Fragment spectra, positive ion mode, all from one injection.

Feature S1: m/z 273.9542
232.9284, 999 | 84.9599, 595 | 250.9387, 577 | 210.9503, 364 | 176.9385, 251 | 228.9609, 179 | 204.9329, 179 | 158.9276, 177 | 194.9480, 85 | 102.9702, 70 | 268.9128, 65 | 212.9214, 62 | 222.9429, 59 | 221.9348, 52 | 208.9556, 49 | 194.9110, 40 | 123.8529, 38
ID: Likely inorganic or metal-containing ion. Estimated probability 0.80. tR 6.3 min.

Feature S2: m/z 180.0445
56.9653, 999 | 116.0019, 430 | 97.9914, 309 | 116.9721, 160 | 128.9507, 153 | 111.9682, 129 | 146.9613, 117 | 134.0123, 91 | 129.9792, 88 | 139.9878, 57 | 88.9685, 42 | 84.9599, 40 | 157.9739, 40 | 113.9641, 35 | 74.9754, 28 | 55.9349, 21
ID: Reads as calcium adduct ion (CaC6H10N3O+). Estimated probability 0.52. tR 6.4 min.

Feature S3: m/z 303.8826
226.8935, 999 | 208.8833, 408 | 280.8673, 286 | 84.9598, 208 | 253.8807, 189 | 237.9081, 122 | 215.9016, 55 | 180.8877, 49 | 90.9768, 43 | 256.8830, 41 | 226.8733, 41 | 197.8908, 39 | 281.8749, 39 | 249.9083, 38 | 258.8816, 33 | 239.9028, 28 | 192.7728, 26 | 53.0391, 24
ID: Likely inorganic or metal-containing ion. Estimated probability 0.80. tR 6.2 min.

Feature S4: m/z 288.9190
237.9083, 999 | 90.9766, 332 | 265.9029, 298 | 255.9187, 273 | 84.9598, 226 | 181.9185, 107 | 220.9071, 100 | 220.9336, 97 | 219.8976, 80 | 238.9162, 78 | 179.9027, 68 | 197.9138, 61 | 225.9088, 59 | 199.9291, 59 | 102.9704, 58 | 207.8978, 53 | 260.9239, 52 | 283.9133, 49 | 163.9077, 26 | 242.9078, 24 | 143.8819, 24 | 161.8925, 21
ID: Likely inorganic or metal-containing ion. A better scan would help confirm this. Estimated probability 0.78. tR 6.4 min.

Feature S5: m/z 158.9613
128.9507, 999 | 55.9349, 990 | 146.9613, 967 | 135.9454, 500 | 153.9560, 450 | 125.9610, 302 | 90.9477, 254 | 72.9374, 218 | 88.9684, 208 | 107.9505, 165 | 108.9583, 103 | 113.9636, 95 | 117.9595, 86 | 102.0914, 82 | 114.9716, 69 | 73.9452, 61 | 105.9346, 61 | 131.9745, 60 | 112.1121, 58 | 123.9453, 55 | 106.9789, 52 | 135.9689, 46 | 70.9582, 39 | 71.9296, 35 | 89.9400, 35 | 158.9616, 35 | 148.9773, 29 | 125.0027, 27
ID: Likely inorganic or metal-containing ion. Estimated probability 0.80. tR 6.2 min.

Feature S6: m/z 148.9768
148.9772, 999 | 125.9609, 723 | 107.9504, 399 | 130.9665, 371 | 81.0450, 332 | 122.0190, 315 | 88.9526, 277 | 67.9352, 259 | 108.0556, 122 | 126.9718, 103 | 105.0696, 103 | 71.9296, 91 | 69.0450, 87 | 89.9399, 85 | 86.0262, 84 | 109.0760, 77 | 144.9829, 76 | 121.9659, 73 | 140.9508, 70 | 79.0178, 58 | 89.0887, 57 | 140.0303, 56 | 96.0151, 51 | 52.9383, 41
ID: Reads as iron adduct ion (FeC3H6N2Na+). Estimated probability 0.97. tR 6.3 min.

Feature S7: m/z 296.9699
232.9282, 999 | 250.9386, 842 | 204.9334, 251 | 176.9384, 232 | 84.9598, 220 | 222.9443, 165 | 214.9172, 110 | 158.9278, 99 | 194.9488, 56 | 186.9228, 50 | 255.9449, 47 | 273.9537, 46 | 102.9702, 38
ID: Likely inorganic or metal-containing ion. Estimated probability 0.80. tR 6.4 min.

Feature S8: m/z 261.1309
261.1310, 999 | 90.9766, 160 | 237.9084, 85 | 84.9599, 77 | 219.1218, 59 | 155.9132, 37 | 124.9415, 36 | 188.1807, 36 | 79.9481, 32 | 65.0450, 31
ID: Ion formula probably C10H22NaO6+. Another ion of the same compound would help confirm this. tR 6.1 min.

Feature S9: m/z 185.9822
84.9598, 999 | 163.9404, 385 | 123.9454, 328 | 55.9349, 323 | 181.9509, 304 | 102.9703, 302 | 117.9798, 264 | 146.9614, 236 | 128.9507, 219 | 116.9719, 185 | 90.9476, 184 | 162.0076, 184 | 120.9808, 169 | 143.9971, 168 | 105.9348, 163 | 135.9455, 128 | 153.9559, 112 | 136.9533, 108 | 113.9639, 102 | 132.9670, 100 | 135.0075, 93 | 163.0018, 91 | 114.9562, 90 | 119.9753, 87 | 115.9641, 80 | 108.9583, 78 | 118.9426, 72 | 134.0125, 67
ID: Likely inorganic or metal-containing ion. Estimated probability 0.80. tR 6.4 min.

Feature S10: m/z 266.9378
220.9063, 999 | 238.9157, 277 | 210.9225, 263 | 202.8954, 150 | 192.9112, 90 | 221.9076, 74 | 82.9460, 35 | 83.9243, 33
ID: Likely inorganic or metal-containing ion. Estimated probability 0.80. tR 6.4 min.

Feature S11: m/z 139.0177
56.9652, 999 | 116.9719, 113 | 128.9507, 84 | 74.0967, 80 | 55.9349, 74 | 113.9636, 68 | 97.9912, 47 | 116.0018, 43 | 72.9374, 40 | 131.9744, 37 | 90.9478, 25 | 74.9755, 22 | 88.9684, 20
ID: Likely inorganic or metal-containing ion. Estimated probability 0.80. tR 6.2 min.

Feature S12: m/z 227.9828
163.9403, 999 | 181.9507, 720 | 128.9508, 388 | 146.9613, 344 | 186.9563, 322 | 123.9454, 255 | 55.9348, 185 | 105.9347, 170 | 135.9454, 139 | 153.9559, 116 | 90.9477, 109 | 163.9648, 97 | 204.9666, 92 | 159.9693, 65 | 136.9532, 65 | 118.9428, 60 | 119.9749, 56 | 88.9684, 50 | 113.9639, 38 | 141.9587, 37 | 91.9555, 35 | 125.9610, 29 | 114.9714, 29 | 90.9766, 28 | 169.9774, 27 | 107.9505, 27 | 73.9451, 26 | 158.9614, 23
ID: Likely inorganic or metal-containing ion. Estimated probability 0.80. tR 6.3 min.

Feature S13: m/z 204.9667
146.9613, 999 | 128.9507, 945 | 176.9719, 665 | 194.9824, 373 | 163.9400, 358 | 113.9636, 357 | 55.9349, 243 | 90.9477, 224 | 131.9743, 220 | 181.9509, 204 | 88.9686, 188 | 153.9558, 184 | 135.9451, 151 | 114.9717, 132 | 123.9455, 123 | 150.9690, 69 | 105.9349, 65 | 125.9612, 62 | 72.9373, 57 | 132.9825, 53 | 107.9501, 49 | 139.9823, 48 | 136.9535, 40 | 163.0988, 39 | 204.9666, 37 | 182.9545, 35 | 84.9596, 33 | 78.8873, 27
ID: Likely inorganic or metal-containing ion. Estimated probability 0.80. tR 6.3 min.

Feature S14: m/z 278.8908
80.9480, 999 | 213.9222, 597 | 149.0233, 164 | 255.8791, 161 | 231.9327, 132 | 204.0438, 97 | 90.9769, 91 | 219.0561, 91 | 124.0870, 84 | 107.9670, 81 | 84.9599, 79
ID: Likely inorganic or metal-containing ion. Estimated probability 0.80. tR 6.1 min.

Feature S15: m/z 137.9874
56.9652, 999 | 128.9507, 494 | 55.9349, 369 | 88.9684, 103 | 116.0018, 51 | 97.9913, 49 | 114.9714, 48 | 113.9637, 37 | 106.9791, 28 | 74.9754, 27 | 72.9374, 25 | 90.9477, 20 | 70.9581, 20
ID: Likely inorganic or metal-containing ion. Estimated probability 0.80. tR 6.3 min.

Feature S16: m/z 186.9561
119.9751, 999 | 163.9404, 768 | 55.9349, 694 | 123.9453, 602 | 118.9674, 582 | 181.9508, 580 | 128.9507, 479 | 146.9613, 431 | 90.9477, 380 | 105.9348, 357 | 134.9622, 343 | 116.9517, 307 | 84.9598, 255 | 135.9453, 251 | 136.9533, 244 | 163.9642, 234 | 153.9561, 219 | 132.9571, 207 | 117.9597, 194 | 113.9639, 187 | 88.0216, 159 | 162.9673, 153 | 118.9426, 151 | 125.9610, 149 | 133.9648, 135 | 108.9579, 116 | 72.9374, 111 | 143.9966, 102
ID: Likely inorganic or metal-containing ion. Estimated probability 0.80. tR 6.1 min.

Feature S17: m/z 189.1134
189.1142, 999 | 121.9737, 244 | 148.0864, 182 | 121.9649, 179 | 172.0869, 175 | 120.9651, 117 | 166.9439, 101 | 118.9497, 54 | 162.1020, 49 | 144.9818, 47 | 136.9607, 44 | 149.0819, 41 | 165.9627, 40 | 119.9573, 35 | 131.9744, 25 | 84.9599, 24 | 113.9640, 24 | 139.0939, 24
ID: Likely inorganic or metal-containing ion. Estimated probability 0.80. tR 6.1 min.

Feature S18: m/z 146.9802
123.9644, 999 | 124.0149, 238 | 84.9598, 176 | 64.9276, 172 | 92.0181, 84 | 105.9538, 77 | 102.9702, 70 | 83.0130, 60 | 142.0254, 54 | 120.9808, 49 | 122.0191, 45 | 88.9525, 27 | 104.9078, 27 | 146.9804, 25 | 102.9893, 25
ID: Likely inorganic or metal-containing ion. Estimated probability 0.80. tR 6.4 min.

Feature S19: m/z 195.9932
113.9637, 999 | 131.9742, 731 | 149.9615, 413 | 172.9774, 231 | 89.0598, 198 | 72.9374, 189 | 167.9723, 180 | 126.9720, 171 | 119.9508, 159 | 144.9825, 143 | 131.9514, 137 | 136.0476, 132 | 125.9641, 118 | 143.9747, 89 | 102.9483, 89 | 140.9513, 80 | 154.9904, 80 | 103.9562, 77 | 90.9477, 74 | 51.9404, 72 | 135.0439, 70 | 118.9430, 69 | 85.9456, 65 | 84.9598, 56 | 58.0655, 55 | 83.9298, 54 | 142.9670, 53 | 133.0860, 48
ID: Likely inorganic or metal-containing ion. Estimated probability 0.80. tR 6.1 min.

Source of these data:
Instrument: Q Exactive
Method: Luna 1.6 um C18 Polar
Run type: blank
Study: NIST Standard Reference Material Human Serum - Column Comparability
